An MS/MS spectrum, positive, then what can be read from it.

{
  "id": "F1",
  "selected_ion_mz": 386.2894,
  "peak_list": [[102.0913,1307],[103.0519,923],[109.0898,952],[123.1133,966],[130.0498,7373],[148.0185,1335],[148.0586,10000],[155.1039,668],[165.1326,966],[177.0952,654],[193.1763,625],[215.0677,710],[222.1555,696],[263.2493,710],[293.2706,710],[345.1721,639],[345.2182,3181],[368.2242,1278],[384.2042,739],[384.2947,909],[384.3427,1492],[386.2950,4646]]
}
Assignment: Tentatively N-Palmitoyl glutamic acid, CCCCCCCCCCCCCCCC(=O)NC(CCC(=O)O)C(=O)O or a related isomer (C21H39NO5, [M+H]+). Class: Carboxylic acids and derivatives. Retention 6.5 min.
Peaks: m/z 102.0913 C5H12NO+; m/z 130.0498 C5H8NO3+; m/z 148.0586 C5H10NO4+
Chance of each structure for C21H39NO5 [M+H]+: N-Palmitoyl glutamic acid, CCCCCCCCCCCCCCCC(=O)NC(CCC(=O)O)C(=O)O (0.22); CCCCCCCCCCCC(=O)NC(CCC(=O)O)C(=O)OC(C)(C)C (0.04); other (0.74)

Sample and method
Source given for the study: environmental samples
Acquired on: maXis
Run details: setting: temperate forest facility; treatment: cadaver decomposition; material: soil swab near human cadaver; method: reverse phase C18, positive ESI, maXis II
Study: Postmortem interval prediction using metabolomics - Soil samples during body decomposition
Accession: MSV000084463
